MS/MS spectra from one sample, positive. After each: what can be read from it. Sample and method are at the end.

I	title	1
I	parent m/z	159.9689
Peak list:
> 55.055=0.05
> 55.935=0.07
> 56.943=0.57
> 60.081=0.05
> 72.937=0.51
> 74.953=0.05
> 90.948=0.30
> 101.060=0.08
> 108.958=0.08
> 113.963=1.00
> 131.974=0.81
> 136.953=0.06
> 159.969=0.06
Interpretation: Likely inorganic or metal-containing ion. Estimated probability 0.80. Observed at 2.9 min. Energy setting: 40.

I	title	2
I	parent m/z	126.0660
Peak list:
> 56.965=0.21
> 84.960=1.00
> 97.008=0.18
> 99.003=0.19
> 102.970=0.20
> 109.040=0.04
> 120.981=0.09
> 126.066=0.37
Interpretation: Ion formula probably C5H8N3O+. Much of the strong signal is not assigned to this ion. The spectrum may be mixed. Observed at 2.9 min. Energy setting: 40.

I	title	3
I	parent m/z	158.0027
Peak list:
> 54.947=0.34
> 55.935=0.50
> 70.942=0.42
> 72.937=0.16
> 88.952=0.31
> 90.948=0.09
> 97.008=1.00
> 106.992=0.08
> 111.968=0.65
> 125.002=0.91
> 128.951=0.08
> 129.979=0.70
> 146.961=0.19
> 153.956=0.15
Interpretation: Likely inorganic or metal-containing ion. Estimated probability 0.80. Observed at 2.9 min. Energy setting: 40.

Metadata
Organism: Canis lupus familiaris
MS platform: Thermo Q Exactive Orbitrap
This injection: material: serum; chromatography: Reversed phase; ACE Excel 2 C18-PFP (100 x 2.1mm, 2um)
Data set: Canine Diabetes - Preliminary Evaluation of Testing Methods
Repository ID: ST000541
